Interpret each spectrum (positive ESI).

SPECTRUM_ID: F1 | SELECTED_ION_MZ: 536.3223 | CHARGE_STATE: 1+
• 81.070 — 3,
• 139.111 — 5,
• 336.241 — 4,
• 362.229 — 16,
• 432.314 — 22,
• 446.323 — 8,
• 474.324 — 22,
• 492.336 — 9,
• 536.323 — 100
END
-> Small ions: 139.111 C9H15O+, 81.070 C6H9+. It comes off at 12.1 min. Energy setting: 32.

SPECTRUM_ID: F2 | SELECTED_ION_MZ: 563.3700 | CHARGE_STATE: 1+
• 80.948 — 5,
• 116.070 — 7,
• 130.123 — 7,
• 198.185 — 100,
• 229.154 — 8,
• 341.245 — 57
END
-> Small ions: 116.070 C5H10NO2+. Candidate ion formulas, none certain: C31H51N2O7+, score 0.15. It comes off at 12.2 min. Energy setting: 32.

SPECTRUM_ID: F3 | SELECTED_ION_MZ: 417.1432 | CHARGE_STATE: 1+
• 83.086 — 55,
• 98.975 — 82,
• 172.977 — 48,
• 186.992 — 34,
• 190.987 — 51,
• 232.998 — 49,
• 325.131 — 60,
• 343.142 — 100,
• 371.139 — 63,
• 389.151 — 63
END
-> Likely metal adduct ion. (p = 0.57). It comes off at 12.2 min. Energy setting: 32.

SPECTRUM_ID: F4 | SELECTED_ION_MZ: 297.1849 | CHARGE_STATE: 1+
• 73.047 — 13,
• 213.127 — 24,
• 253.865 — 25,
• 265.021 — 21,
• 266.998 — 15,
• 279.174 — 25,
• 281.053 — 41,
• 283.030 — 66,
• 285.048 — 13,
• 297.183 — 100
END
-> Losses from the precursor: H2O to 279.174. The spectrum may be mixed. It comes off at 12.3 min. Energy setting: 32.

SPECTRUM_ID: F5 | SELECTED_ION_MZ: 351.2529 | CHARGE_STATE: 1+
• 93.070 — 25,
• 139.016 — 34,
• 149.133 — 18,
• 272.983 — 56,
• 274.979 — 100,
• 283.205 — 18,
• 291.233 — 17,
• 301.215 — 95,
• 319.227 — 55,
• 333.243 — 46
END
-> Ion formula probably C21H35O4+. The spectrum may be mixed. It comes off at 12.4 min. Energy setting: 32.

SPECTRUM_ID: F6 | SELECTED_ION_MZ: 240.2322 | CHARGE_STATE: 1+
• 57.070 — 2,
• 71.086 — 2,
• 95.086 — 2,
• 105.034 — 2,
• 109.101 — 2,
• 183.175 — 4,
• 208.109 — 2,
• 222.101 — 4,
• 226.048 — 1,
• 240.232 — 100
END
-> Composition C15H30NO+; not identified further. It comes off at 12.4 min. Energy setting: 32.

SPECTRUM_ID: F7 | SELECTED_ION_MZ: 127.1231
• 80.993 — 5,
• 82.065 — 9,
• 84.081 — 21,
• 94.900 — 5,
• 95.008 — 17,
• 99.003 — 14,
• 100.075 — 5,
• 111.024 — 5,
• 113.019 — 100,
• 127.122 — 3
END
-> Ion formula probably C7H15N2+. The call may need more than this one scan. Some main peaks are unassigned, so the spectrum may be mixed. The spectrum may be mixed. It comes off at 12.7 min. Energy setting: 32.

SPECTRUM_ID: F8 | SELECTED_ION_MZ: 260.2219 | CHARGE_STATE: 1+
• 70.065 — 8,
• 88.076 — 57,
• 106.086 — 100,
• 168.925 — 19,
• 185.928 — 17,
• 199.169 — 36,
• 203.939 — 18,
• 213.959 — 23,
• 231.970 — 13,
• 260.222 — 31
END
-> Ion formula probably C14H30NO3+. The call may need more than this one scan. (p = 0.79) The spectrum may be mixed. It comes off at 12.7 min. Energy setting: 32.
Assigned peaks: 70.065 = C4H8N+ (C10H22O3 lost) | 88.076 = C4H10NO+ (C10H20O2 lost) | 106.086 = C4H12NO2+ (C10H18O lost) | 199.169 = C12H23O2+ (C2H7NO lost) | 260.222 = C14H30NO3+ (precursor)
Ranked candidates for C14H29NO3 [M+H]+: CCCCCCCCCCN(CCO)C(=O)CO (in silico) 0.12 | other 0.88

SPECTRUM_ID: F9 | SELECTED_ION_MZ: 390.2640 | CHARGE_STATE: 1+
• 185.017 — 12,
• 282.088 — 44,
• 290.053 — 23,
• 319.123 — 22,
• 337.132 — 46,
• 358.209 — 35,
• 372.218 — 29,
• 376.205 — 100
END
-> Ion formula probably C23H36NO4+. The spectrum may be mixed. It comes off at 12.8 min. Energy setting: 32.

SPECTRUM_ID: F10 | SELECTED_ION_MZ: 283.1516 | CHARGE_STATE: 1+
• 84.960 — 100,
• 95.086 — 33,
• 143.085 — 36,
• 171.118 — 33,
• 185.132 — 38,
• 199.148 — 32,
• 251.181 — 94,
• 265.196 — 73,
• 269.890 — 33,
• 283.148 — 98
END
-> Small ions: 171.118 C13H15+, 95.086 C7H11+. The spectrum may be mixed. It comes off at 12.9 min. Energy setting: 32.

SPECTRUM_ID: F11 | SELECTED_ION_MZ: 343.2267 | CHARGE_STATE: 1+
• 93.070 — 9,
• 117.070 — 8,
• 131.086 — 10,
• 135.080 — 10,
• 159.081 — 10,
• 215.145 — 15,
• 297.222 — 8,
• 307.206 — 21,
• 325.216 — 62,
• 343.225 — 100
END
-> Losses from the precursor: H2O to 325.216, 2 H2O to 307.206, CH2O2 to 297.222. Candidate ion formulas, none certain: C22H31O3+, score 0.95. Assuming C22H31O3+: main product ions: 325.216 C22H29O2+, 307.206 C22H27O+, 297.222 C21H29O+, 159.081 C11H11O+, 135.080 C9H11O+, 131.086 C10H11+, 117.070 C9H9+, 93.070 C7H9+. It comes off at 13.0 min. Energy setting: 32.

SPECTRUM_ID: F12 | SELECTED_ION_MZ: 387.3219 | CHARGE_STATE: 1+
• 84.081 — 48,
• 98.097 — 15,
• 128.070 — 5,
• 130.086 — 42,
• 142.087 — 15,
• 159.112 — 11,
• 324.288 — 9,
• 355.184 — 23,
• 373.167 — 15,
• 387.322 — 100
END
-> Ion formula probably C21H43N2O4+. Class: Carboxylic acids and derivatives. (p = 0.77). It comes off at 13.0 min. Energy setting: 32.
Assigned peaks: 84.081 = C5H10N+ | 98.097 = C6H12N+ | 128.070 = C6H10NO2+ | 130.086 = C6H12NO2+ | 142.087 = C7H12NO2+ | 159.112 = C7H15N2O2+ | 387.322 = C21H43N2O4+ (precursor)

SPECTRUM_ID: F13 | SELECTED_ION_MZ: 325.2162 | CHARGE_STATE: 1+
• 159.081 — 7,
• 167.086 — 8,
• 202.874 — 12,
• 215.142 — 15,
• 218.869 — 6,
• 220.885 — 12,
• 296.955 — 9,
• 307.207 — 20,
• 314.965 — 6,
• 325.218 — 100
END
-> Composition C22H29O2+; not identified further. This scan alone may not settle the call. It comes off at 13.0 min. Energy setting: 32.

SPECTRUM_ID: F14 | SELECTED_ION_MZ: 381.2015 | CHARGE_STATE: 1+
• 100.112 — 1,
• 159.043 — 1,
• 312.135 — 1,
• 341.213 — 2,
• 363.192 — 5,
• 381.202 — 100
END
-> Losses from the precursor: H2O to 363.192. Small ions: 100.112 C6H14N+. It comes off at 13.1 min. Energy setting: 32.

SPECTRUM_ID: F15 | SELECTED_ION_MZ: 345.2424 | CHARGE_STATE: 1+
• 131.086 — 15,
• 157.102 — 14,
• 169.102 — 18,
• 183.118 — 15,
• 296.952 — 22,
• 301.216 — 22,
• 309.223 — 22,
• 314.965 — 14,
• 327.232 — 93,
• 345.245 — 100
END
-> Losses from the precursor: H2O to 327.232. Candidate ion formulas, none certain: C22H33O3+, score 0.96. Assuming C22H33O3+: main product ions: 327.232 C22H31O2+, 301.216 C20H29O2+, 183.118 C14H15+, 169.102 C13H13+, 157.102 C12H13+, 131.086 C10H11+. It comes off at 13.1 min. Energy setting: 32.

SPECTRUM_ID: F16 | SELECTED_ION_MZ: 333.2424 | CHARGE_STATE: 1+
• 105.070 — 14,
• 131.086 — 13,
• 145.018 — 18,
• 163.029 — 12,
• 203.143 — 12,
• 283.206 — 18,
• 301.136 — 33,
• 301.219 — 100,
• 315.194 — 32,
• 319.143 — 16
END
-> Ion formula probably C21H33O3+. This scan alone may not settle the call. Some main peaks are unassigned, so the spectrum may be mixed. It comes off at 13.1 min. Energy setting: 32.

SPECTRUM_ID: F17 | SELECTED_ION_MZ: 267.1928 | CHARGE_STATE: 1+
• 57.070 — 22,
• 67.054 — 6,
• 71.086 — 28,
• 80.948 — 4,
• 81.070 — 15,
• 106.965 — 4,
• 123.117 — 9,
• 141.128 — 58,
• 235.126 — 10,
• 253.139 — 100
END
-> Small ions: 141.128 C9H17O+, 71.086 C5H11+, 67.054 C5H7+, 57.070 C4H9+. The spectrum may be mixed. It comes off at 13.3 min. Energy setting: 32.

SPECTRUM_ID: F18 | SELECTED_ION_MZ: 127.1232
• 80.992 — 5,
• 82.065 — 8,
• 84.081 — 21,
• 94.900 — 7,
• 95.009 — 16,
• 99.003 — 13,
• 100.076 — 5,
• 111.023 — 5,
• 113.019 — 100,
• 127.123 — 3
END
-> Ion formula probably C7H15N2+. The call may need more than this one scan. Some main peaks are unassigned, so the spectrum may be mixed. The spectrum may be mixed. It comes off at 13.3 min. Energy setting: 32.

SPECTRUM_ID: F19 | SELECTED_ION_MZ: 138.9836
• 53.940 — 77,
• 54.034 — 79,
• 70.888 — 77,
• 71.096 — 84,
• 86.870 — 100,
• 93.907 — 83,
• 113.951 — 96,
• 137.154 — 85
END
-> Likely inorganic or metal-containing ion. (p = 0.65) The spectrum may be mixed. It comes off at 13.4 min. Energy setting: 32.

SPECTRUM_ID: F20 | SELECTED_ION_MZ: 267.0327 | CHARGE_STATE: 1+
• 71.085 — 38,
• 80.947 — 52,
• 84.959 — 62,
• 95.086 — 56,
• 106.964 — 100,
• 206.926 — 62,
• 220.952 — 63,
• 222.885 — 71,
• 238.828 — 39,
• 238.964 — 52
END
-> Likely inorganic or metal-containing ion. (p = 0.65) The spectrum may be mixed. It comes off at 13.4 min. Energy setting: 32.

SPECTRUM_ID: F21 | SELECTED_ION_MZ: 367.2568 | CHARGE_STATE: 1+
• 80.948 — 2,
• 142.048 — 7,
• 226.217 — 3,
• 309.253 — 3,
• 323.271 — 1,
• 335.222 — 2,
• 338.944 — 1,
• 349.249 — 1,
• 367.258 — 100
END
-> Composition C18H36N2NaO4+; not identified further. This ion alone may not settle the call. It comes off at 13.4 min. Energy setting: 32.

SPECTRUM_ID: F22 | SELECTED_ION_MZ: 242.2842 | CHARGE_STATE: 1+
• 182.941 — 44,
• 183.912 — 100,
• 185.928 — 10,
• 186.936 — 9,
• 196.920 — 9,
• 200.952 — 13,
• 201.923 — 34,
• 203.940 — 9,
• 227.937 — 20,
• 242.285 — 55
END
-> Ion formula probably C16H36N+. Some main peaks are unassigned, so the spectrum may be mixed. The spectrum may be mixed. It comes off at 13.4 min. Energy setting: 32.

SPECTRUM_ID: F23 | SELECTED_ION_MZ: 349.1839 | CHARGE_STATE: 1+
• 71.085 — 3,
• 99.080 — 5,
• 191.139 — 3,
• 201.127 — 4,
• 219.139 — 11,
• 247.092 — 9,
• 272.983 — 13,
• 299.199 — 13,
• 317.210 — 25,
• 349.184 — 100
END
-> Small ions: 99.080 C6H11O+, 71.085 C5H11+. The spectrum may be mixed. It comes off at 13.4 min. Energy setting: 32.

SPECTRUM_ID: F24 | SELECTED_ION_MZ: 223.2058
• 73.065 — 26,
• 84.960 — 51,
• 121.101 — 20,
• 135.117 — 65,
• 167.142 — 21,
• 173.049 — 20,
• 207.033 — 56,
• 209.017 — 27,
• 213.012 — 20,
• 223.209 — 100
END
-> Small ions: 135.117 C10H15+, 121.101 C9H13+, 73.065 C4H9O+. The spectrum may be mixed. It comes off at 13.4 min. Energy setting: 32.

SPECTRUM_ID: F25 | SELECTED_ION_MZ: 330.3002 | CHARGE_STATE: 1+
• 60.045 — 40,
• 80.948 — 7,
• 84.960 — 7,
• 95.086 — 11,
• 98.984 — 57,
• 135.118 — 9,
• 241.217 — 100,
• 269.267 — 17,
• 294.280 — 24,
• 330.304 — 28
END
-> Ion formula probably C19H40NO3+. (p = 0.82). It comes off at 13.5 min. Energy setting: 32.
Assigned peaks: 60.045 = C2H6NO+ | 95.086 = C7H11+ | 135.118 = C10H15+ (C9H25NO3 lost) | 241.217 = C15H29O2+ (C4H11NO lost) | 294.280 = C19H36NO+ (2 H2O lost) | 330.304 = C19H40NO3+ (precursor)
Ranked candidates for C19H39NO3 [M+H]+: Penaresidin A, CCC(C)C(O)CCCCCCCCCCC1NC(CO)C1O 0.10 | Penaresidin B, CC(C)CC(O)CCCCCCCCCCC1NC(CO)C1O 0.04 | other 0.86

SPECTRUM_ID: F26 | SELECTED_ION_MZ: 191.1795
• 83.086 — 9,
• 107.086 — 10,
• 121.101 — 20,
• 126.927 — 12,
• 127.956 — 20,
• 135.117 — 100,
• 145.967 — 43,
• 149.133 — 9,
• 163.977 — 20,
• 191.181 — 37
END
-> Ion formula probably C14H23+. (p = 0.56). It comes off at 13.6 min. Energy setting: 32.
Assigned peaks: 83.086 = C6H11+ (C8H12 lost) | 107.086 = C8H11+ (C6H12 lost) | 121.101 = C9H13+ (C5H10 lost) | 135.117 = C10H15+ (C4H8 lost) | 149.133 = C11H17+ (C3H6 lost) | 191.181 = C14H23+ (precursor)

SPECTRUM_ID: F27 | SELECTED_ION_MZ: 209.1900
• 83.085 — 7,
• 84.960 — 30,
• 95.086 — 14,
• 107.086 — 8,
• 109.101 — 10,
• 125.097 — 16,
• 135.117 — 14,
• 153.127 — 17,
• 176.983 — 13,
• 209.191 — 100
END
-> Ion formula probably C14H25O+. (p = 0.89). It comes off at 13.6 min. Energy setting: 32.
Assigned peaks: 83.085 = C6H11+ (C8H14O lost) | 95.086 = C7H11+ (C7H14O lost) | 107.086 = C8H11+ (C6H14O lost) | 109.101 = C8H13+ (C6H12O lost) | 125.097 = C8H13O+ (C6H12 lost) | 135.117 = C10H15+ (C4H10O lost) | 153.127 = C10H17O+ (C4H8 lost) | 209.191 = C14H25O+ (precursor)
Ranked candidates for C14H26O2 [M+H-H2O]+: 2,4,7,9-Tetramethyl-5-decyne-4,7-diol, CC(C)CC(C)(O)C#CC(C)(O)CC(C)C 0.30 | other 0.70

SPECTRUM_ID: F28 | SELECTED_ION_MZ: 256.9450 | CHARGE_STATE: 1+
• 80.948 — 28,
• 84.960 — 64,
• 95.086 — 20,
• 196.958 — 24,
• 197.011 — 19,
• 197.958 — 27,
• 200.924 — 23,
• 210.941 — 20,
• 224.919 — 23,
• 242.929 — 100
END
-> Likely inorganic or metal-containing ion. (p = 0.80) The spectrum may be mixed. It comes off at 13.6 min. Energy setting: 32.

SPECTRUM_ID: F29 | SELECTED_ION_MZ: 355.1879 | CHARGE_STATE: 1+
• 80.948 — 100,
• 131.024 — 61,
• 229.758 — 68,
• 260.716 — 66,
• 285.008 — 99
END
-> Composition C20H28NaO4+; not identified further. This ion alone may not settle the call. It comes off at 13.7 min. Energy setting: 32.

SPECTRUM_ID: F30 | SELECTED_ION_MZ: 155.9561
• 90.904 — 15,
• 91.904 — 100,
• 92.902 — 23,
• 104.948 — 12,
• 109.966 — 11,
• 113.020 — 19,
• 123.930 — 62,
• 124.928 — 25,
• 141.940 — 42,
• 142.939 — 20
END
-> Likely inorganic or metal-containing ion. (p = 0.80). It comes off at 13.7 min. Energy setting: 32.

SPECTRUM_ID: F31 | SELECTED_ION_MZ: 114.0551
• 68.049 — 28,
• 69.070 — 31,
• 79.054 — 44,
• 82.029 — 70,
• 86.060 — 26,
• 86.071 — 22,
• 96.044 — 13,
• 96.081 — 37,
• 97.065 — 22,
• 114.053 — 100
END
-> C5H8NO2+; most likely C5H7NO2 as [M+H]+. No structure assigned. The spectrum may be mixed. It comes off at 13.7 min. Energy setting: 32.

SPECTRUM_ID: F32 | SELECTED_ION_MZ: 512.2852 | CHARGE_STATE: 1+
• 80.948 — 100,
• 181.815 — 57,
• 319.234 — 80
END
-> Ion formula probably C26H42NO9+. This ion alone may not settle the call. Some main peaks are unassigned, so the spectrum may be mixed. It comes off at 13.8 min. Energy setting: 32.

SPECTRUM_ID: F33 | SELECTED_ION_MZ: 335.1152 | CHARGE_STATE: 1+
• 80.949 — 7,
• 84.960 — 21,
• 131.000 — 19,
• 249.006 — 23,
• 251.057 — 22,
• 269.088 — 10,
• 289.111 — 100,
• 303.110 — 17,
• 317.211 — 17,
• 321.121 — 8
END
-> Candidate ion formulas, none certain: C17H20ClN2O3+, score 0.62. Top candidate: [M+H]+ of C17H19ClN2O3. Assuming C17H20ClN2O3+: fragment formulas: 289.111 C16H18ClN2O+, 249.006 C11H6ClN2O3+, 131.000 C4H4ClN2O+. The spectrum may be mixed. It comes off at 13.8 min. Energy setting: 32.

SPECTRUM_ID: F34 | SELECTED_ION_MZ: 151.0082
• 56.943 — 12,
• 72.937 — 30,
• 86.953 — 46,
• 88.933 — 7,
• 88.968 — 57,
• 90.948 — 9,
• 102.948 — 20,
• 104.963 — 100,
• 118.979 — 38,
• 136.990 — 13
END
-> Likely inorganic or metal-containing ion. (p = 0.80). It comes off at 13.8 min. Energy setting: 32.

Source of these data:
Organism or sample type: Homo sapiens
Acquired on: Thermo Q Exactive HF-X Orbitrap
Birth outcome: Not-live birth
Material: seminal plasma
Clinical group: low semen quality
Sample metadata: seminal quality: LSQ
Dataset: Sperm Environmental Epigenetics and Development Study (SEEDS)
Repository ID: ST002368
